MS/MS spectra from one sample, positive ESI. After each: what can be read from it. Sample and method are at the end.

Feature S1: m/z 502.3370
strong (>30%): 57.070 [C4H9+] 87.044 [C4H7O2+] 89.060 [C4H9O2+] 103.039 [C4H7O3+] 121.065 [C8H9O+] 131.070 [C6H11O3+] 165.091 [C10H13O2+]
medium (5-30%): 133.086 [C6H13O3+] 135.081 [C9H11O+] 147.065 [C6H11O4+] 147.080 [C10H11O+] 149.096 [C10H13O+] 175.097 [C8H15O4+] 179.107 [C11H15O2+] 209.117 [C12H17O3+] 221.118 [C13H17O3+] 233.190 [C16H25O+] 241.144 [C13H21O4+] 277.216 [C18H29O2+] 309.169 315.180 [C16H27O6+] 359.207 [C18H31O7+] 373.186 [C18H29O8+]
weak (<5%): 59.050 [C3H7O+] 177.112 [C8H17O4+] 191.091 [C8H15O5+] 235.117 [C10H19O6+] 471.331
-> Tentatively CC(C)(C)CC(C)(C)c1ccc(OCCOCCOCCOCCOCCOCC(=O)O)cc1 (C26H44O8, [M+NH4]+). Observed at 6.4 min.
Possible structures for C26H44O8 [M+NH4]+ (probability): CC(C)(C)CC(C)(C)c1ccc(OCCOCCOCCOCCOCCOCC(=O)O)cc1: 58% | CCCCCCCCc1ccc(OCCOCCOCCOCCOCCOCC(=O)O)cc1: 12% | CCCCCC(C)(C)c1ccc(OCCOCCOCCOCCOCCOCC(=O)O)cc1: 3% | none of these: 27%

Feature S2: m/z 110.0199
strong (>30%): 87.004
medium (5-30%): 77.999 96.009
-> Likely magnesium adduct ion: MgC2H4N3O+. This scan alone may not settle the call. Observed at 6.5 min.

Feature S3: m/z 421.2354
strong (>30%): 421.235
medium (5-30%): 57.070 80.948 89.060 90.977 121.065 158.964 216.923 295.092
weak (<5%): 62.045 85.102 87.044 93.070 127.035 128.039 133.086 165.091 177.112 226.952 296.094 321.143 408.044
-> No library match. No formula scored well. Small ions: 133.086 C6H13O3+, 121.065 C8H9O+, 93.070 C7H9+, 89.060 C4H9O2+, 87.044 C4H7O2+, 57.070 C4H9+. Observed at 6.5 min.

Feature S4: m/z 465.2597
strong (>30%): 465.261 [precursor]
medium (5-30%): 57.070 [C4H9+] 89.060 121.065 [C8H9O+] 133.086
weak (<5%): 69.070 [C5H9+] 73.029 [C3H5O2+] 81.070 [C6H9+] 84.081 87.044 [C4H7O2+] 90.977 92.899 93.070 [C7H9+] 95.086 [C7H11+] 139.112 [C9H15O+] 147.093 165.091 [C10H13O2+] 177.113 192.795 206.199 280.842 292.299 310.309 451.313
-> Ion formula probably C24H42KO6+. Another ion of the same compound would help confirm this. Observed at 6.5 min.

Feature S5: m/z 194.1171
strong (>30%): 135.044 [C8H7O2+ (C3H9N lost)] 194.118 [precursor]
medium (5-30%): 58.066 [C3H8N+]
weak (<5%): 89.060 107.049 [C7H7O+ (C4H9NO lost)] 138.066 154.123
-> Tentatively (4-carboxyphenyl)methyl-trimethylazanium, C[N+](C)(C)Cc1ccc(C(=O)O)cc1 (C11H16NO2, [M]+). Observed at 6.5 min.
Possible structures for C11H16NO2 [M]+ (probability): (4-carboxyphenyl)methyl-trimethylazanium, C[N+](C)(C)Cc1ccc(C(=O)O)cc1: 57% | (3-carboxyphenyl)methyl-trimethylazanium, C[N+](C)(C)Cc1cccc(C(=O)O)c1: 6% | none of these: 37%

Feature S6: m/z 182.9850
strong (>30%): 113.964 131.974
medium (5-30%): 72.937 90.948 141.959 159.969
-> Reads as inorganic or metal-containing ion. Observed at 6.6 min.

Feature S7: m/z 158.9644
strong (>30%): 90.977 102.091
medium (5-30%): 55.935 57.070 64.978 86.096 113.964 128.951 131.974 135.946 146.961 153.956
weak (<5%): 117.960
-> Reads as inorganic or metal-containing ion. Observed at 6.6 min.

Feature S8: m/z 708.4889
strong (>30%): 57.070 [C4H9+] 89.060 [C4H9O2+] 133.086 [C6H13O3+]
medium (5-30%): 87.044 [C4H7O2+] 121.065 [C8H9O+] 131.070 [C6H11O3+] 147.080 [C10H11O+] 149.096 [C10H13O+] 165.091 [C10H13O2+] 177.112 [C8H17O4+] 233.190 [C16H25O+] 277.216 [C18H29O2+]
weak (<5%): 175.097 [C8H15O4+] 447.347
-> Likely Octoxynol-11, CC(C)(C)CC(C)(C)c1ccc(OCCOCCOCCOCCOCCOCCOCCOCCOCCOCCOCCO)cc1 (C36H66O12, [M+NH4]+). Likely class: Benzene and substituted derivatives. Observed at 6.6 min.
Possible structures for C36H66O12 [M+NH4]+ (probability): Octoxynol-11, CC(C)(C)CC(C)(C)c1ccc(OCCOCCOCCOCCOCCOCCOCCOCCOCCOCCOCCO)cc1: 75% | CCCCCCCCc1ccc(OCCOCCOCCOCCOCCOCCOCCOCCOCCOCCOCCO)cc1: 3% | none of these: 22%

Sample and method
Source: Homo sapiens
Instrument: Q Exactive
This injection: material: stool; treatment: stored in buffer; method: C18 RP UHPLC positive, Q Exactive
Data set: Neurogerm Core buffer-stored samples.
MassIVE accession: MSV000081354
